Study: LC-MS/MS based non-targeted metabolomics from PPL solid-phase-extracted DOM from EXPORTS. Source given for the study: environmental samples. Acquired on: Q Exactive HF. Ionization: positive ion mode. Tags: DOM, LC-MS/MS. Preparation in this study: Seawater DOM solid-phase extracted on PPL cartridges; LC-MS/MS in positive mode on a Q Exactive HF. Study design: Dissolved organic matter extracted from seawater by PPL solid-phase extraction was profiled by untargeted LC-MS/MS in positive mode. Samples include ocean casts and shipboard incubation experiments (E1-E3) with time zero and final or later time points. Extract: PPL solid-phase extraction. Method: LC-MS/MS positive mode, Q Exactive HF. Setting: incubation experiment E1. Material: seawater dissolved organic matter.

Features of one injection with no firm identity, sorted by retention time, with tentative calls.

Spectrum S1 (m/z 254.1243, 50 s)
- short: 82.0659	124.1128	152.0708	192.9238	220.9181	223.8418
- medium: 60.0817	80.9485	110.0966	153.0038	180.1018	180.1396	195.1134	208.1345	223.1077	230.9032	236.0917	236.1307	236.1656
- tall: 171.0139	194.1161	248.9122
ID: Ion formula probably C9H20NO7+. Another ion of the same compound would help confirm this.

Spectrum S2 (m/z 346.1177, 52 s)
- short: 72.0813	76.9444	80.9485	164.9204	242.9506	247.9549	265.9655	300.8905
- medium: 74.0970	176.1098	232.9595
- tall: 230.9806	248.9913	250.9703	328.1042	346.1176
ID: By mass alone: 74.0970 C4H12N+, 72.0813 C4H10N+.

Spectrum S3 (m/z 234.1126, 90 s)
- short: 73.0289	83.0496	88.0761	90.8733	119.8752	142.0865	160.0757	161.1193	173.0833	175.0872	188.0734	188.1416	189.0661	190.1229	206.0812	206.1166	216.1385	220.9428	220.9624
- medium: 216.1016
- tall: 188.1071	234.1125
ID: Composition C13H16NO3+; not identified further. This scan alone may not settle the call.
Assigned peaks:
- m/z 73.0289 C3H5O2+
- m/z 83.0496 C5H7O+
- m/z 88.0761 C4H10NO+
- m/z 142.0865 C7H12NO2+ (loss of C6H4O)
- m/z 160.0757 C10H10NO+ (loss of C3H6O2)
- m/z 188.1071 C12H14NO+ (loss of CH2O2)
- m/z 190.1229 C12H16NO+ (loss of CO2)
- m/z 206.0812 C11H12NO3+ (loss of C2H4)
- m/z 234.1125 C13H16NO3+ precursor

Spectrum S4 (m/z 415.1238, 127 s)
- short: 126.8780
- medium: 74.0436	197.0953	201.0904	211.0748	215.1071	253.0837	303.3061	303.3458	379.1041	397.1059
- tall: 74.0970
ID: Losses from the precursor: 2 H2O to 379.1041. By mass alone: 74.0970 C4H12N+.

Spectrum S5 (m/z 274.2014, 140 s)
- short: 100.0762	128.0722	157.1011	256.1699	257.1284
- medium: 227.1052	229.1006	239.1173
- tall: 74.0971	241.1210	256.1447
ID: Composition C14H28NO4+; not identified further.

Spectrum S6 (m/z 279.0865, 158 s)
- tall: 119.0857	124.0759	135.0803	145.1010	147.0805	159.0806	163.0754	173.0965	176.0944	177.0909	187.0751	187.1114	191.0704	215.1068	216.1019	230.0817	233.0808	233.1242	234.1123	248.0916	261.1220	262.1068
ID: Composition C14H15O6+; not identified further. Another ion of the same compound would help confirm this.
Assigned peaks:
- m/z 119.0857 C9H11+
- m/z 135.0803 C9H11O+
- m/z 145.1010 C11H13+
- m/z 147.0805 C10H11O+
- m/z 159.0806 C11H11O+
- m/z 163.0754 C10H11O2+
- m/z 173.0965 C12H13O+
- m/z 177.0909 C11H13O2+
- m/z 187.0751 C12H11O2+ (loss of C2H4O4)
- m/z 191.0704 C11H11O3+ (loss of C3H4O3)
- m/z 233.0808 C13H13O4+ (loss of CH2O2)

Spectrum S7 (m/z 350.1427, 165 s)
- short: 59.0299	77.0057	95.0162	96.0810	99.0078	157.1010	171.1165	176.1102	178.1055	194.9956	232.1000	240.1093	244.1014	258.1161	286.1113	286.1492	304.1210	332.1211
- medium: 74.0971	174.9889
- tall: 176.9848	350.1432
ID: By mass alone: 99.0078 C4H3O3+, 96.0810 C6H10N+, 74.0971 C4H12N+.

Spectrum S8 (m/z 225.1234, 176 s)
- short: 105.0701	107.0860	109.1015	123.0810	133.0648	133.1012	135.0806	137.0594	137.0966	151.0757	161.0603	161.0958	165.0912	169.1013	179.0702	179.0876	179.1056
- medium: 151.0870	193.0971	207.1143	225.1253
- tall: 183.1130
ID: Ion C11H17N2O3+, likely [M+H]+ of C11H16N2O3; structure open.
Assigned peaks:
- m/z 105.0701 C8H9+
- m/z 123.0810 C8H11O+
- m/z 133.0648 C9H9O+ (loss of C2H8N2O2)
- m/z 135.0806 C9H11O+ (loss of C2H6N2O2)
- m/z 137.0594 C8H9O2+ (loss of C3H8N2O)
- m/z 137.0966 C9H13O+ (loss of C2H4N2O2)
- m/z 151.0870 C8H11N2O+ (loss of C3H6O2)
- m/z 165.0912 C10H13O2+ (loss of CH4N2O)
- m/z 179.0702 C10H11O3+ (loss of CH6N2)
- m/z 183.1130 C9H15N2O2+ (loss of C2H2O)
- m/z 193.0971 C10H13N2O2+ (loss of CH4O)
- m/z 207.1143 C11H15N2O2+ (loss of H2O)
- m/z 225.1253 C11H17N2O3+ precursor

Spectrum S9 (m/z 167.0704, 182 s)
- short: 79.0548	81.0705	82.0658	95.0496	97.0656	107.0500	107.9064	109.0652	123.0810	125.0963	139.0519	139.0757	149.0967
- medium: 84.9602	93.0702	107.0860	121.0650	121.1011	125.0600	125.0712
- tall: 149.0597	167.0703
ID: Ion C9H11O3+, likely [M+H]+ of C9H10O3; structure open.
Assigned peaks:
- m/z 79.0548 C6H7+ (loss of C3H4O3)
- m/z 81.0705 C6H9+ (loss of C3H2O3)
- m/z 93.0702 C7H9+ (loss of C2H2O3)
- m/z 95.0496 C6H7O+ (loss of C3H4O2)
- m/z 97.0656 C6H9O+ (loss of C3H2O2)
- m/z 107.0500 C7H7O+ (loss of C2H4O2)
- m/z 109.0652 C7H9O+ (loss of C2H2O2)
- m/z 121.0650 C8H9O+ (loss of CH2O2)
- m/z 123.0810 C8H11O+ (loss of CO2)
- m/z 125.0600 C7H9O2+ (loss of C2H2O)
- m/z 139.0757 C8H11O2+ (loss of CO)
- m/z 149.0597 C9H9O2+ (loss of H2O)
- m/z 167.0703 C9H11O3+ precursor

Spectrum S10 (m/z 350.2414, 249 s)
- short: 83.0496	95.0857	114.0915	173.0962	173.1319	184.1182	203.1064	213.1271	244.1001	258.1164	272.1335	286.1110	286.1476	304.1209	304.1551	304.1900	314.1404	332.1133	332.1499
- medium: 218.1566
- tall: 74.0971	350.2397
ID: By mass alone: 114.0915 C6H12NO+, 95.0857 C7H11+, 83.0496 C5H7O+, 74.0971 C4H12N+.

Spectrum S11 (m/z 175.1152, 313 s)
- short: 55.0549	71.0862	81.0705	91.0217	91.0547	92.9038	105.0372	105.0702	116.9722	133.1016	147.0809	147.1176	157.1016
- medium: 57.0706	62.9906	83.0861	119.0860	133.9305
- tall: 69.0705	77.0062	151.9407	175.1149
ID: Ion formula probably C9H19OS+.
Assigned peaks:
- m/z 55.0549 C4H7+
- m/z 57.0706 C4H9+
- m/z 62.9906 CH3OS+
- m/z 69.0705 C5H9+
- m/z 71.0862 C5H11+
- m/z 77.0062 C2H5OS+ (loss of C7H14)
- m/z 81.0705 C6H9+ (loss of C3H10OS)
- m/z 83.0861 C6H11+ (loss of C3H8OS)
- m/z 91.0217 C3H7OS+ (loss of C6H12)
- m/z 105.0372 C4H9OS+ (loss of C5H10)
- m/z 175.1149 C9H19OS+ precursor
Possible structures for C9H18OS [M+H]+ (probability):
- CCCCCCCCC=S=O (in silico), p=0.13
- not listed, p=0.87

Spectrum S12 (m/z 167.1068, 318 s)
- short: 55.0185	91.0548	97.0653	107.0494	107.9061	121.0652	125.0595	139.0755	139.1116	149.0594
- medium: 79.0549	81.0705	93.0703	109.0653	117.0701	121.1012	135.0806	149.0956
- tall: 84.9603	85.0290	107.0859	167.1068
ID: Ion C10H15O2+, likely [M+H]+ of C10H14O2; structure open.
Assigned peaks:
- m/z 55.0185 C3H3O+
- m/z 79.0549 C6H7+ (loss of C4H8O2)
- m/z 81.0705 C6H9+ (loss of C4H6O2)
- m/z 85.0290 C4H5O2+ (loss of C6H10)
- m/z 91.0548 C7H7+ (loss of C3H8O2)
- m/z 93.0703 C7H9+ (loss of C3H6O2)
- m/z 97.0653 C6H9O+ (loss of C4H6O)
- m/z 107.0494 C7H7O+ (loss of C3H8O)
- m/z 107.0859 C8H11+ (loss of C2H4O2)
- m/z 109.0653 C7H9O+ (loss of C3H6O)
- m/z 117.0701 C9H9+ (loss of CH6O2)
- m/z 121.0652 C8H9O+ (loss of C2H6O)
- m/z 121.1012 C9H13+ (loss of CH2O2)
- m/z 125.0595 C7H9O2+ (loss of C3H6)
- m/z 135.0806 C9H11O+ (loss of CH4O)
- m/z 139.0755 C8H11O2+ (loss of C2H4)
- m/z 139.1116 C9H15O+ (loss of CO)
- m/z 167.1068 C10H15O2+ precursor
Possible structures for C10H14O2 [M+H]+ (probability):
- methyl 3-cyclohexylprop-2-ynoate, COC(=O)C#CC1CCCCC1, p=0.07
- 3-methoxy-3a,4,5,6,7,7a-hexahydroinden-1-one, COC1=CC(=O)C2CCCCC12, p=0.06
- not listed, p=0.87

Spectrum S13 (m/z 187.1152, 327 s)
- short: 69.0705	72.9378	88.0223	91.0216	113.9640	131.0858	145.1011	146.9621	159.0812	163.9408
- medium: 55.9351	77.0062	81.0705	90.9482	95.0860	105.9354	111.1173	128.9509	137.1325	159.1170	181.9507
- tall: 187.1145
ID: Ion C10H19OS+, likely [M+H]+ of C10H18OS; structure open.

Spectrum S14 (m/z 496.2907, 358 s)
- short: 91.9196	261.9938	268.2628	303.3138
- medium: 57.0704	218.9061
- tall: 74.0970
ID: By mass alone: 74.0970 C4H12N+, 57.0704 C4H9+.

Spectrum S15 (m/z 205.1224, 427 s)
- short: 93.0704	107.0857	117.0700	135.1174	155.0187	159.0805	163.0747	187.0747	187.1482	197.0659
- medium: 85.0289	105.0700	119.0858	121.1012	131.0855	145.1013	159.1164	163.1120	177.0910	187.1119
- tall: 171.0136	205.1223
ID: Composition C13H17O2+; not identified further.
Assigned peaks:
- m/z 85.0289 C4H5O2+
- m/z 93.0704 C7H9+
- m/z 105.0700 C8H9+
- m/z 107.0857 C8H11+ (loss of C5H6O2)
- m/z 117.0700 C9H9+ (loss of C4H8O2)
- m/z 119.0858 C9H11+ (loss of C4H6O2)
- m/z 121.1012 C9H13+ (loss of C4H4O2)
- m/z 131.0855 C10H11+ (loss of C3H6O2)
- m/z 135.1174 C10H15+ (loss of C3H2O2)
- m/z 145.1013 C11H13+ (loss of C2H4O2)
- m/z 159.0805 C11H11O+ (loss of C2H6O)
- m/z 159.1164 C12H15+ (loss of CH2O2)
- m/z 163.1120 C11H15O+ (loss of C2H2O)
- m/z 177.0910 C11H13O2+ (loss of C2H4)
- m/z 187.1119 C13H15O+ (loss of H2O)
- m/z 205.1223 C13H17O2+ precursor

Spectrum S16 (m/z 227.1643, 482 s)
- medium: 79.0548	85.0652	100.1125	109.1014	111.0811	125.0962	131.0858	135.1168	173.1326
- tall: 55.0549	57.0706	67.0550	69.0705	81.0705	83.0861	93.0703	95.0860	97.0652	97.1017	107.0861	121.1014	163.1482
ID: [M+H-H2O]+ of C13H24O4; a weak lead is Brassylic acid, O=C(O)CCCCCCCCCCCC(=O)O or something close to it.
Assigned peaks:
- m/z 55.0549 C4H7+
- m/z 57.0706 C4H9+
- m/z 67.0550 C5H7+
- m/z 69.0705 C5H9+
- m/z 79.0548 C6H7+
- m/z 81.0705 C6H9+
- m/z 83.0861 C6H11+
- m/z 85.0652 C5H9O+
- m/z 93.0703 C7H9+
- m/z 95.0860 C7H11+
- m/z 97.0652 C6H9O+
- m/z 97.1017 C7H13+
- m/z 107.0861 C8H11+
- m/z 109.1014 C8H13+
- m/z 111.0811 C7H11O+
- m/z 121.1014 C9H13+
- m/z 125.0962 C8H13O+
- m/z 131.0858 C10H11+ (loss of C3H12O3)
- m/z 135.1168 C10H15+ (loss of C3H8O3)
- m/z 163.1482 C12H19+ (loss of CH2O2 + H2O)
- m/z 173.1326 C13H17+ (loss of 3 H2O)
Possible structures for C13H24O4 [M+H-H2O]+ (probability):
- Brassylic acid, O=C(O)CCCCCCCCCCCC(=O)O, p=0.65
- not listed, p=0.35

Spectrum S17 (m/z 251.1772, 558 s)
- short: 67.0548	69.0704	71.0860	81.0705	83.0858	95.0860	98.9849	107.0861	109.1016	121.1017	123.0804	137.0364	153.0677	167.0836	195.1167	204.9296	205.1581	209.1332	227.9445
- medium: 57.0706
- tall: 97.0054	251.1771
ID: Ion formula probably C12H28O3P+.
Assigned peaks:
- m/z 57.0706 C4H9+
- m/z 67.0548 C5H7+
- m/z 69.0704 C5H9+
- m/z 71.0860 C5H11+
- m/z 81.0705 C6H9+
- m/z 83.0858 C6H11+
- m/z 95.0860 C7H11+
- m/z 97.0054 CH6O3P+
- m/z 107.0861 C8H11+
- m/z 109.1016 C8H13+
- m/z 121.1017 C9H13+
- m/z 137.0364 C4H10O3P+
- m/z 153.0677 C5H14O3P+ (loss of C7H14)
- m/z 167.0836 C6H16O3P+ (loss of C6H12)
- m/z 251.1771 C12H28O3P+ precursor

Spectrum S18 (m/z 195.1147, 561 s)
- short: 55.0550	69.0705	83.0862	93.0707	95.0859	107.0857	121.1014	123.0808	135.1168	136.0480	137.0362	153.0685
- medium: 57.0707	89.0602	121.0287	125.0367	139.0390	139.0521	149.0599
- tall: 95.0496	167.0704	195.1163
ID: Ion C8H20O3P+, likely [M+H]+ of C8H19O3P; structure open.

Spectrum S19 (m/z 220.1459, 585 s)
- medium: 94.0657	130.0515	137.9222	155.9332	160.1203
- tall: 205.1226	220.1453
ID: Ion C12H18N3O+, likely [M+H]+ of C12H17N3O; structure open.
Assigned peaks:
- m/z 94.0657 C6H8N+
- m/z 205.1226 C11H15N3O+•
- m/z 220.1453 C12H18N3O+ precursor

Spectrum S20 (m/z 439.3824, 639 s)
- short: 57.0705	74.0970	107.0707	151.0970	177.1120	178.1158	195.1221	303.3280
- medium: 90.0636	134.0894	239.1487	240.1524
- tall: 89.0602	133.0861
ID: Ion C23H52NO6+, likely [M+NH4]+ of C23H48O6; structure open. What was isolated is the M+1 isotope of that ion.

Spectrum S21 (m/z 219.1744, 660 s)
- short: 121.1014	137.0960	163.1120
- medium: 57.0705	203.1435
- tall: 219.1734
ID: Losses from the precursor: C4H8 to 163.1120. By mass alone: 163.1120 C11H15O+, 121.1014 C9H13+, 57.0705 C4H9+.

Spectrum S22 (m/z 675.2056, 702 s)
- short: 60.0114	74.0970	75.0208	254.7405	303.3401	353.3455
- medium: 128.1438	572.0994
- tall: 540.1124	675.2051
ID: By mass alone: 128.1438 C8H18N+, 74.0970 C4H12N+.
